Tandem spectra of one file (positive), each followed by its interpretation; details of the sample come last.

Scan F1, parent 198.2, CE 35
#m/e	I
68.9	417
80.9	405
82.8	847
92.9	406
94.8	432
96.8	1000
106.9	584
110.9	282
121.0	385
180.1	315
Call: Tentative composition C12H24NO+. This spectrum alone may not be enough to confirm it. Retention time: 66.3 min.

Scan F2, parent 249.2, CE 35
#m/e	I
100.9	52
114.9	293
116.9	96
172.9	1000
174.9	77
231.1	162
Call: Tentative composition C13H29O4+. This spectrum alone may not be enough to confirm it. Retention time: 65.7 min.

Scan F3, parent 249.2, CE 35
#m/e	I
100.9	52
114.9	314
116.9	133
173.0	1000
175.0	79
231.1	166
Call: Tentative composition C13H29O4+. This spectrum alone may not be enough to confirm it. Retention time: 64.7 min.

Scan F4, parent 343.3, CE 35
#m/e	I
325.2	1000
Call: Tentative composition C20H39O2S+. This spectrum alone may not be enough to confirm it. Retention time: 63.5 min.

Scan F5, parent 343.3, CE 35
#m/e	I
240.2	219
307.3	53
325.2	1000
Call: Tentative composition C20H39O2S+. This spectrum alone may not be enough to confirm it. Retention time: 66.3 min.

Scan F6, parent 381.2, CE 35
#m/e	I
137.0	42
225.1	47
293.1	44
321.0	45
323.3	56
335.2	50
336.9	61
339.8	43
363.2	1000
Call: Tentative composition C25H33O3+. This spectrum alone may not be enough to confirm it. Retention time: 65.3 min.

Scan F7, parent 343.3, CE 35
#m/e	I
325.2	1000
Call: Tentative composition C20H39O2S+. This spectrum alone may not be enough to confirm it. Retention time: 65.4 min.

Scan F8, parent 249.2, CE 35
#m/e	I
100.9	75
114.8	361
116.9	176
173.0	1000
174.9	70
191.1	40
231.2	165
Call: Tentative composition C13H29O4+. This spectrum alone may not be enough to confirm it. Retention time: 64.2 min.

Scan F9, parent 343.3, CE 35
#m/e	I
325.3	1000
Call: Tentative composition C20H39O2S+. This spectrum alone may not be enough to confirm it. Retention time: 64.0 min.

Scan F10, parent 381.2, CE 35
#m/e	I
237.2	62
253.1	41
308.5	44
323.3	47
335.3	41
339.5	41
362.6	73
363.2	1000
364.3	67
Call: Tentative composition C25H33O3+. This spectrum alone may not be enough to confirm it. Retention time: 66.2 min.

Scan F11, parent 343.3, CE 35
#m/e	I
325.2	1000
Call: Tentative composition C20H39O2S+. This spectrum alone may not be enough to confirm it. Retention time: 64.8 min.

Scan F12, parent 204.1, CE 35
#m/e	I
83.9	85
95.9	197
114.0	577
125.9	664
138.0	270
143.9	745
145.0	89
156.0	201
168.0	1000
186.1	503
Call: Tentative composition C8H14NO5+. This spectrum alone may not be enough to confirm it. Retention time: 65.1 min.

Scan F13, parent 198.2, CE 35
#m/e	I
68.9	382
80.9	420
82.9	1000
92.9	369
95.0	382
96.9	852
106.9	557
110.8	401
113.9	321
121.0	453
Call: Tentative composition C12H24NO+. This spectrum alone may not be enough to confirm it. Retention time: 65.4 min.

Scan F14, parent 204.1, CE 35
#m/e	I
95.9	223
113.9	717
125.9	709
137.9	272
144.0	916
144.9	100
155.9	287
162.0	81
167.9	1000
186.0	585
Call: Tentative composition C8H14NO5+. This spectrum alone may not be enough to confirm it. Retention time: 63.9 min.

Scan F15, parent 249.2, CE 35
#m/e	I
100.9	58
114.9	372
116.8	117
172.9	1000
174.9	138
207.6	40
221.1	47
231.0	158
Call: Tentative composition C13H29O4+. This spectrum alone may not be enough to confirm it. Retention time: 66.2 min.

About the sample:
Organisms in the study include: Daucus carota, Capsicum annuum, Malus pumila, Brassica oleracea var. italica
MS platform: LTQ-FT (Thermo Fisher Scientific)
Sample metadata: tissue: fruit; organism: Cucurbita maxima; isolate: KDRI2022_SE62_KP014
Title: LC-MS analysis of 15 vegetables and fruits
